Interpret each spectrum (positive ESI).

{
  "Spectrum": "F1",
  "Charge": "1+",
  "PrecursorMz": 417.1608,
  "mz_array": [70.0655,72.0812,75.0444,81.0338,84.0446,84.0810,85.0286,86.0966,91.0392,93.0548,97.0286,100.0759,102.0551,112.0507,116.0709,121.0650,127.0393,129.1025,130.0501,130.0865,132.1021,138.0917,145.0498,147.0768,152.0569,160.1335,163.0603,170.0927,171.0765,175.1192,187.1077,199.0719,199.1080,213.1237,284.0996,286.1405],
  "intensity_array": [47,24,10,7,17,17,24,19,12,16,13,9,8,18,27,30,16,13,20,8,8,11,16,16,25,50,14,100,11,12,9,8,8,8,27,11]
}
Losses from the precursor: C12H20O10 to 93.0548. Low-mass fragments fit 171.0765 C7H11N2O3+, 170.0927 C7H12N3O2+, 163.0603 C6H11O5+, 160.1335 C8H18NO2+, 147.0768 C5H11N2O3+, 145.0498 C6H9O4+, 138.0917 C8H12NO+, 132.1021 C6H14NO2+, 130.0865 C6H12NO2+, 130.0501 C5H8NO3+, 129.1025 C6H13N2O+, 127.0393 C6H7O3+, 121.0650 C8H9O+, 116.0709 C5H10NO2+, 112.0507 C4H6N3O+, 102.0551 C4H8NO2+, 100.0759 C5H10NO+, 97.0286 C5H5O2+, 93.0548 C3H9O3+, 91.0392 C3H7O3+, 86.0966 C5H12N+, 85.0286 C4H5O2+, 84.0810 C5H10N+, 84.0446 C4H6NO+, 81.0338 C5H5O+, 75.0444 C3H7O2+, 72.0812 C4H10N+, 70.0655 C4H8N+. Eluted at 0.3 min.

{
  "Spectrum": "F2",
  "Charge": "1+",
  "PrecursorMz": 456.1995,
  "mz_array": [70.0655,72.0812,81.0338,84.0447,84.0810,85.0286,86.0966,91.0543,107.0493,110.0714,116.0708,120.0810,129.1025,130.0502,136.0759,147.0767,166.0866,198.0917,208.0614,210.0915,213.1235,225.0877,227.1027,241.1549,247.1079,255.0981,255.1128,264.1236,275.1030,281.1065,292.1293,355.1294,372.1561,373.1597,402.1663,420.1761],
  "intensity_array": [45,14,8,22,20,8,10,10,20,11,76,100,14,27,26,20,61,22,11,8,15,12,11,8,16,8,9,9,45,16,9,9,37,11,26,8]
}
Low-mass fragments fit 166.0866 C9H12NO2+, 147.0767 C5H11N2O3+, 136.0759 C8H10NO+, 130.0502 C5H8NO3+, 129.1025 C6H13N2O+, 120.0810 C8H10N+, 116.0708 C5H10NO2+, 110.0714 C5H8N3+, 107.0493 C7H7O+, 91.0543 C7H7+, 86.0966 C5H12N+, 85.0286 C4H5O2+, 84.0810 C5H10N+, 84.0447 C4H6NO+, 81.0338 C5H5O+, 72.0812 C4H10N+, 70.0655 C4H8N+. Eluted at 0.5 min.

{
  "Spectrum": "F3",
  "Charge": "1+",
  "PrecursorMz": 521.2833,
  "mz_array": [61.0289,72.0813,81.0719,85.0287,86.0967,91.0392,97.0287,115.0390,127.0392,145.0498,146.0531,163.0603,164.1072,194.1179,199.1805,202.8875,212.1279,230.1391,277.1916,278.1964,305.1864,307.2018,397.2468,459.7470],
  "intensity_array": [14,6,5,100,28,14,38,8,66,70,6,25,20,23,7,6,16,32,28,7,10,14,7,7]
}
Low-mass fragments fit 164.1072 C10H14NO+, 163.0603 C6H11O5+, 145.0498 C6H9O4+, 127.0392 C6H7O3+, 115.0390 C5H7O3+, 97.0287 C5H5O2+, 91.0392 C3H7O3+, 86.0967 C5H12N+, 85.0287 C4H5O2+, 72.0813 C4H10N+, 61.0289 C2H5O2+. Eluted at 1.0 min.

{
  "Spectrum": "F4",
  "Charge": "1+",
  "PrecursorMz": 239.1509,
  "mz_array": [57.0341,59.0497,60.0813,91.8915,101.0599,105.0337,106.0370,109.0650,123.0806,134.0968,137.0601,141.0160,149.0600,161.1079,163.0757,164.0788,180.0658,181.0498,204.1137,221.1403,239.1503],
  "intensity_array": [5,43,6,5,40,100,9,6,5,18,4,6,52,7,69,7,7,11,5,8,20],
  "label": ["C3H5O+","C3H7O+","C3H10N+","","C5H9O2+","C7H5O+","","C7H9O+","C8H11O+","C9H12N+","C8H9O2+","","C9H9O2+","C10H13N2+","","","","","C11H14N3O+","","C11H19N4O2+ (precursor)"]
}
Ion formula probably C11H19N4O2+. This spectrum alone may not be enough to confirm it. Eluted at 1.3 min.

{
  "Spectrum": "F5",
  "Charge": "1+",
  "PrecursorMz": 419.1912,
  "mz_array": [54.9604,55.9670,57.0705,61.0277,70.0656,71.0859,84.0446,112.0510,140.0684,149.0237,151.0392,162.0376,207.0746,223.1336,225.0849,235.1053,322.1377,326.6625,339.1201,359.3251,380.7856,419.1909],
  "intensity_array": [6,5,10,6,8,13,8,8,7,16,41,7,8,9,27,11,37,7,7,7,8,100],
  "label": ["","","C4H9+","C2H5O2+","C4H8N+","C5H11+","C4H6NO+","C4H6N3O+","C5H11NNaO2+","C8H5O3+","C8H7O3+","C3H9NNaO5+","C8H12N2NaO3+","C13H19O3+","C8H14N2NaO4+","C10H16N2NaO3+","C13H21N3NaO5+","","","","","C18H28N4NaO6+ (precursor)"]
}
C18H28N4NaO6+; most likely C18H28N4O6 as [M+Na]+. No structure assigned. Class: Polypeptides. A better scan would help confirm this. Eluted at 1.6 min.

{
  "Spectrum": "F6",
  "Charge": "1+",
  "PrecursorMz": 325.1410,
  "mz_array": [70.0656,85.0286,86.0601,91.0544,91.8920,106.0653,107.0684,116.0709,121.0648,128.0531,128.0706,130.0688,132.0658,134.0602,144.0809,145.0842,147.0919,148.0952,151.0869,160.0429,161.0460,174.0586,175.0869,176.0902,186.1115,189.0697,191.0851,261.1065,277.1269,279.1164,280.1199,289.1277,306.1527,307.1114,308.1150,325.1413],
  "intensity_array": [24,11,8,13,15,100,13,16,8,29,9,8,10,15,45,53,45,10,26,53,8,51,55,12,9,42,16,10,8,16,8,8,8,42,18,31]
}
Low-mass fragments fit 151.0869 C8H11N2O+, 147.0919 C9H11N2+, 144.0809 C10H10N+, 132.0658 C5H10NO3+, 128.0706 C6H10NO2+, 121.0648 C8H9O+, 116.0709 C5H10NO2+, 106.0653 C7H8N+, 91.0544 C7H7+, 86.0601 C4H8NO+, 85.0286 C4H5O2+, 70.0656 C4H8N+. Eluted at 1.6 min.

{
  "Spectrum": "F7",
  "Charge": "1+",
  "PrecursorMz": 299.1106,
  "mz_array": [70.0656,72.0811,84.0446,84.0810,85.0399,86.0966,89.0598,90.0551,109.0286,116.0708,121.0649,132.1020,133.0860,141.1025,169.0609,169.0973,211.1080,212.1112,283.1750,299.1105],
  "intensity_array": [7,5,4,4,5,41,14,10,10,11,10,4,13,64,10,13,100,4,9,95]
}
Low-mass fragments fit 169.0973 C8H13N2O2+, 169.0609 C7H9N2O3+, 141.1025 C7H13N2O+, 133.0860 C6H13O3+, 121.0649 C8H9O+, 116.0708 C5H10NO2+, 109.0286 C6H5O2+, 90.0551 C3H8NO2+, 89.0598 C4H9O2+, 86.0966 C5H12N+, 72.0811 C4H10N+, 70.0656 C4H8N+. Eluted at 2.0 min.

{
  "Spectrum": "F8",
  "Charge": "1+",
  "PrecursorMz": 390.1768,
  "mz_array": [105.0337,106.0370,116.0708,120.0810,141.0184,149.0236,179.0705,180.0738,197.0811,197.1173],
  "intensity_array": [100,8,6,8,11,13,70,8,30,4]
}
Ranked ion formulas (unconfirmed): C17H28NO9+ (85% of fragment height). Assuming C17H28NO9+: main product ions: 197.1173 C11H17O3+, 197.0811 C10H13O4+, 179.0705 C10H11O3+, 149.0236 C8H5O3+, 141.0184 C6H5O4+, 105.0337 C7H5O+. Eluted at 2.4 min.

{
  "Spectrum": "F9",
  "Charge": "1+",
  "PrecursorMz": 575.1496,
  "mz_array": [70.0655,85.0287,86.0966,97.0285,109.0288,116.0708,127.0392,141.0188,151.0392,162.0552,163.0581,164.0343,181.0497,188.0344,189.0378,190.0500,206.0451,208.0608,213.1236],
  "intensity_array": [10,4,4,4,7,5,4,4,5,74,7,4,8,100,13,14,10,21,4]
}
Low-mass fragments fit 109.0288 C6H5O2+, 70.0655 C4H8N+. Ranked ion formulas (unconfirmed): C30H27N2O8S+ (100% of fragment height). Eluted at 2.4 min.

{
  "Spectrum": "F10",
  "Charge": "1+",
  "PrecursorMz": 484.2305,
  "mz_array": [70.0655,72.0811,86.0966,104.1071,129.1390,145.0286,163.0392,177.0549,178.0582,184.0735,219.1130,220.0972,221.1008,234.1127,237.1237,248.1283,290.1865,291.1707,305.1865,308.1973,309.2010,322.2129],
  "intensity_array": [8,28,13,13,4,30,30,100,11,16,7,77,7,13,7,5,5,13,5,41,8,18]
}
Losses from the precursor: C6H8O6 to 308.1973. Low-mass fragments fit 104.1071 C5H14NO+, 86.0966 C5H12N+, 72.0811 C4H10N+, 70.0655 C4H8N+. Eluted at 2.5 min.

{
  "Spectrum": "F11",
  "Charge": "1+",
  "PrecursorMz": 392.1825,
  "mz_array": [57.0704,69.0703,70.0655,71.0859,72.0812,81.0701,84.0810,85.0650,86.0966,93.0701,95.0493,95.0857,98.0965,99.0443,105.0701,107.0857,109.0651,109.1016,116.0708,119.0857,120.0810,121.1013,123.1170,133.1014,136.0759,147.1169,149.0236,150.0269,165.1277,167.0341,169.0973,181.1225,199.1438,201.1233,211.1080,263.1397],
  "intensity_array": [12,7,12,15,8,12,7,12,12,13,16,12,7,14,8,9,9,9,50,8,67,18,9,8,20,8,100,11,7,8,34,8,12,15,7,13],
  "label": ["C4H9+","C5H9+","C4H8N+","C5H11+","C4H10N+","C6H9+","C5H10N+","C5H9O+","C5H12N+","C7H9+","C6H7O+","C7H11+","C6H12N+","C5H7O2+","C8H9+","C8H11+","C7H9O+","C8H13+","C5H10NO2+","C9H11+","C8H10N+","C9H13+","C9H15+","C10H13+","C8H10NO+","C11H15+","C8H5O3+","","C11H17O+","C8H7O4+","C8H13N2O2+","C11H17O2+","C10H19N2O2+","C9H17N2O3+","C10H15N2O3+","C14H19N2O3+"]
}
Ion formula probably C19H26N3O6+. This ion alone may not settle the call. Eluted at 2.6 min.

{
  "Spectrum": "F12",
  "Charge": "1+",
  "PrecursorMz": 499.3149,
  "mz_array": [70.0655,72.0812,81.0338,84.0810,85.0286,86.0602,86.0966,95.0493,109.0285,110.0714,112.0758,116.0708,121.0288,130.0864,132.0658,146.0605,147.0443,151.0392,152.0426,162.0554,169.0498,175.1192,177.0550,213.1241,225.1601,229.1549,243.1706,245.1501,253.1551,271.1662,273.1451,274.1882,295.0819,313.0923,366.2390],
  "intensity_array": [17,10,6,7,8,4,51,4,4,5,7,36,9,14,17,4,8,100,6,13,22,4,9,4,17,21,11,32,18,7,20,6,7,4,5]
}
Low-mass fragments fit 169.0498 C8H9O4+, 132.0658 C5H10NO3+, 130.0864 C6H12NO2+, 116.0708 C5H10NO2+, 112.0758 C6H10NO+, 86.0966 C5H12N+, 85.0286 C4H5O2+, 84.0810 C5H10N+, 81.0338 C5H5O+, 72.0812 C4H10N+, 70.0655 C4H8N+. Ranked ion formulas (unconfirmed): C22H48N2O8P+ (100% of fragment height); C27H44N2NaO5+ (100% of fragment height). Eluted at 2.6 min.

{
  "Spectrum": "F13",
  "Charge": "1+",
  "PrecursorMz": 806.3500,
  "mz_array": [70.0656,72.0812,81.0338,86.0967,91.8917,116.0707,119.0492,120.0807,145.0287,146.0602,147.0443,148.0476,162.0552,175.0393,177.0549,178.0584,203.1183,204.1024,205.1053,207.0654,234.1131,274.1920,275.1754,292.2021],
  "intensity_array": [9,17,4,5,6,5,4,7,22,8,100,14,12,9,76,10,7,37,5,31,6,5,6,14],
  "label": ["C4H8N+","C4H10N+","C5H5O+","C5H12N+","","C5H10NO2+","C8H7O+","C8H10N+","C9H5O2+","C9H8NO+","C9H7O2+","","C9H8NO2+","C10H7O3+","C10H9O3+","","C12H15N2O+","C12H14NO2+","","C11H11O4+","C13H16NO3+","C16H24N3O+","C16H23N2O2+","C16H26N3O2+"]
}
C42H52N3O13+; most likely C42H51N3O13 as [M+H]+. No structure assigned. Eluted at 2.9 min.

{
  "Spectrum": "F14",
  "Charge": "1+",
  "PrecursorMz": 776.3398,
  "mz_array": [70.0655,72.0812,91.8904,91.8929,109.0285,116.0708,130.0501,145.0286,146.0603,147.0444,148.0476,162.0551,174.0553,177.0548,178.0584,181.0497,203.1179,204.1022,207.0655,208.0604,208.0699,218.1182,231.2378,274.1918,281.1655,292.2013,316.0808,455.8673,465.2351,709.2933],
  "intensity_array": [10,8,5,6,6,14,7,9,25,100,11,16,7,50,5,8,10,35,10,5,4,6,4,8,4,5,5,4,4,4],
  "label": ["C4H8N+","C4H10N+","","","C6H5O2+","C5H10NO2+","C5H8NO3+","C9H5O2+","C9H8NO+","C9H7O2+","","C9H8NO2+","C10H8NO2+","C10H9O3+","","C9H9O4+","C12H15N2O+","C12H14NO2+","C11H11O4+","C10H10NO4+","","C13H16NO2+","","C16H24N3O+","C18H21N2O+","","","","C21H37O11+",""]
}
C41H50N3O12+; most likely C41H49N3O12 as [M+H]+. No structure assigned. Eluted at 2.9 min.

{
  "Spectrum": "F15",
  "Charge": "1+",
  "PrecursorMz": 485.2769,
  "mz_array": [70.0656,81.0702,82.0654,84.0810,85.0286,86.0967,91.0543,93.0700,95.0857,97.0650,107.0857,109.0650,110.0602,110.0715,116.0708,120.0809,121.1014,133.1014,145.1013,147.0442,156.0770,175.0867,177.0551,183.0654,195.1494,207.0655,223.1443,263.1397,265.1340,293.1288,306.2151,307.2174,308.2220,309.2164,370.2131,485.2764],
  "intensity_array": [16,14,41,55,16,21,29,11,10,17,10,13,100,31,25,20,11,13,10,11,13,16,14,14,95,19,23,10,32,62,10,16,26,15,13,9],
  "label": ["C4H8N+","C6H9+","C5H8N+","C5H10N+","C4H5O2+","C5H12N+","C7H7+","C7H9+","C7H11+","C6H9O+","C8H11+","C7H9O+","C6H8NO+","C5H8N3+","C5H10NO2+","C8H10N+","C9H13+","C10H13+","C11H13+","C9H7O2+","C6H10N3O2+","C10H11N2O+","C10H9O3+","C9H11O4+","C11H19N2O+","C11H11O4+","C12H19N2O2+","C14H19N2O3+","C17H17N2O+","C18H17N2O2+","","C21H27N2+","C18H30NO3+","","C21H28N3O3+","C26H37N4O5+ (precursor)"]
}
Ion formula probably C26H37N4O5+. This ion alone may not settle the call. Eluted at 2.9 min.

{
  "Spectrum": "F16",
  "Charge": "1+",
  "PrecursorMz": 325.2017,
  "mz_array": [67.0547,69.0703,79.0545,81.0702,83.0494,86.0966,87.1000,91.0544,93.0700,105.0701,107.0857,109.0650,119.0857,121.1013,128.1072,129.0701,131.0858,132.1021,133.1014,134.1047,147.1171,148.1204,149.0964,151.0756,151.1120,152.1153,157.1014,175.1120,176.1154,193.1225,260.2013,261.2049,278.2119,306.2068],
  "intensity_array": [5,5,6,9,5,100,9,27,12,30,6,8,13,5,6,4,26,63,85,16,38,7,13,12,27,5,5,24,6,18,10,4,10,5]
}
Low-mass fragments fit 151.1120 C10H15O+, 151.0756 C9H11O2+, 149.0964 C10H13O+, 147.1171 C11H15+, 133.1014 C10H13+, 132.1021 C6H14NO2+, 131.0858 C10H11+, 128.1072 C7H14NO+, 119.0857 C9H11+, 109.0650 C7H9O+, 107.0857 C8H11+, 105.0701 C8H9+, 93.0700 C7H9+, 91.0544 C7H7+, 86.0966 C5H12N+, 83.0494 C5H7O+, 81.0702 C6H9+, 79.0545 C6H7+, 69.0703 C5H9+. Eluted at 2.9 min.

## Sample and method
Sample origin: Mus musculus
Acquired on: Q Exactive
This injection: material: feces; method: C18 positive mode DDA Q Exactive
Project: Maternal Infant Mouse Antibiotics
